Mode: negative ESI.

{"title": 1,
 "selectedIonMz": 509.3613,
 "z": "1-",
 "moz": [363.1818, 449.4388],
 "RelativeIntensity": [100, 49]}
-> Ion formula C27H54ClO6-; adduct and structure open. This ion alone may not settle the call. Some main peaks are unassigned, so the spectrum may be mixed. tR 639 s.

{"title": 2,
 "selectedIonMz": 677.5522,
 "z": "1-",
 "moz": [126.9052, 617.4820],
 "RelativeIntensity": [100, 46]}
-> Likely inorganic or metal-containing ion. A better scan would help confirm this. (p = 0.78). tR 635 s.

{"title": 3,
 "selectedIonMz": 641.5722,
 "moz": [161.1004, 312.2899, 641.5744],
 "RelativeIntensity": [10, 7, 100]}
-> Best ion formula, uncertain: C39H77O6-. A better scan would help confirm this. tR 634 s.

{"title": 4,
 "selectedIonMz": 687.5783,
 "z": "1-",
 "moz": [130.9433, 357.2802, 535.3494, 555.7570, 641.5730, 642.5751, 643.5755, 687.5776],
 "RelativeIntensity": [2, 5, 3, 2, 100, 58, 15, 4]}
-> Likely inorganic or metal-containing ion. (p = 0.80). tR 639 s.

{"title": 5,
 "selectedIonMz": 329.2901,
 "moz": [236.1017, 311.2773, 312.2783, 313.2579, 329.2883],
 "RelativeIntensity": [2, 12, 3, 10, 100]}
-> Best ion formula, uncertain: C19H38NO3-. What was isolated is the M+1 isotope of that ion. tR 635 s.

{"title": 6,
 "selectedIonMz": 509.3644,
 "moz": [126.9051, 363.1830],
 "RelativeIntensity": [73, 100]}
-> Best ion formula, uncertain: C33H49O4-. A better scan would help confirm this. Some main peaks are unassigned, so the spectrum may be mixed. tR 635 s.

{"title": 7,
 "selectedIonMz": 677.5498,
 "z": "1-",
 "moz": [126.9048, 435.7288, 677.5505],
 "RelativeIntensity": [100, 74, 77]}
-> Likely inorganic or metal-containing ion. A better scan would help confirm this. (p = 0.78). tR 637 s.

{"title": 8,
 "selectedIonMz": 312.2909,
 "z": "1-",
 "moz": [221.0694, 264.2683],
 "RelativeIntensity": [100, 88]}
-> Ion formula C19H38NO2-; adduct and structure open. A better scan would help confirm this. Some main peaks are unassigned, so the spectrum may be mixed. tR 638 s.

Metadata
Acquired on: Bruker timsTOF
Run type: blank
Study: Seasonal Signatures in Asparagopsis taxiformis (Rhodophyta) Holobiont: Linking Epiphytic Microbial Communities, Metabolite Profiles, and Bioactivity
